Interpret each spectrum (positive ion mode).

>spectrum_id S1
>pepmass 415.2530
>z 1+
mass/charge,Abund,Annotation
80.948,73,
87.044,192,C4H7O2+
89.060,859,C4H9O2+ (*CCOCCO)
90.977,54,
103.039,1000,C4H7O3+
103.076,93,C5H11O2+
107.070,51,C4H11O3+ (*OCCOCCO)
133.086,534,C6H13O3+ (*CCOCCOCCO)
147.065,135,C6H11O4+
163.096,77,C7H15O4+ (*COCCOCCOCCO)
177.112,72,C8H17O4+ (*CCOCCOCCOCCO)
207.122,47,C9H19O5+ (*COCCOCCOCCOCCO)
235.117,52,
323.170,52,
Call: Likely Nonaethylene glycol, OCCOCCOCCOCCOCCOCCOCCOCCOCCO (C18H38O10, [M+H]+). Eluted at 2.5 min.
Chance of each structure for C18H38O10 [M+H]+: 0.79 Nonaethylene glycol, OCCOCCOCCOCCOCCOCCOCCOCCOCCO; 0.21 not listed

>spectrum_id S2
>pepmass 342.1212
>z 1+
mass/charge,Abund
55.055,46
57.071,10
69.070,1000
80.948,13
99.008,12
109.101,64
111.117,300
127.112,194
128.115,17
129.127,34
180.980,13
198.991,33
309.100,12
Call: Unknown. Eluted at 2.6 min.

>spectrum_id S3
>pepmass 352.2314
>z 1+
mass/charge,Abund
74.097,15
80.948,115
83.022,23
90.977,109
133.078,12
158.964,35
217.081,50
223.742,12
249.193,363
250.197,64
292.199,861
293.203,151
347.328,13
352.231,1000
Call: Best ion formula, uncertain: C16H34NO7+. This scan alone may not settle the call. Eluted at 3.2 min.

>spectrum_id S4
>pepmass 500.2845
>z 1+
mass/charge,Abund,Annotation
97.065,116,C6H9O+
141.018,315,C6H5O4+
143.106,180,C8H15O2+
149.023,86,C8H5O3+
197.132,112,C15H17+
211.147,75,C16H19+
213.164,197,C16H21+
253.195,730,C19H25+
254.198,115,
271.205,1000,C19H27O+
272.209,308,
289.216,271,C19H29O2+
385.113,76,
456.225,79,
Call: Ion C25H42NO9+, likely [M+NH4]+ of C25H38O9; structure open. Class: Steroids and steroid derivatives. Eluted at 3.4 min.
Chance of each structure for C25H38O9 [M+NH4]+: 0.38 11-beta-hydroxyandrosterone-3-glucuronide, CC12CC(O)C3C(CCC4CC(OC5OC(C(=O)O)C(O)C(O)C5O)CCC43C)C1CCC2=O; 0.04 CC12CCC3C(CCC4CC(OC5OC(C(=O)O)C(O)C(O)C5O)CC(O)C43C)C1CCC2=O; 0.04 CC12CC(O)C3C(CCC4CC(OC(=O)C(O)C(O)C(O)C(O)C=O)CCC43C)C1CCC2=O; 0.54 not listed

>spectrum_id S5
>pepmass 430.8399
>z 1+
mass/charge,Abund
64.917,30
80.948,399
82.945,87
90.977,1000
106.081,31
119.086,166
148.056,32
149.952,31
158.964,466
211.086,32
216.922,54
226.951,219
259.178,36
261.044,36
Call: Reads as inorganic or metal-containing ion. Eluted at 5.9 min.

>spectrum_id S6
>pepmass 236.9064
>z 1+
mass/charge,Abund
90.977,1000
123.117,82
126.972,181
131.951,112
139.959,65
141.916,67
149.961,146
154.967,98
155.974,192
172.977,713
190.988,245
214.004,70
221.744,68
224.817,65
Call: Reads as inorganic or metal-containing ion. Eluted at 6.4 min.

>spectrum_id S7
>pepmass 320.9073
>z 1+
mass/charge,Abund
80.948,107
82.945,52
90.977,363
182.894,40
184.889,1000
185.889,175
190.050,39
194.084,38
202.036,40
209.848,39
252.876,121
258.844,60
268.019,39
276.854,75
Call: Reads as inorganic or metal-containing ion. Eluted at 8.2 min.

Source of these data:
Sample origin: Homo sapiens
Instrument: Q Exactive
Material: blood plasma
Dataset: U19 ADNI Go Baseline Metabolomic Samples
Tags: plasma
Accession: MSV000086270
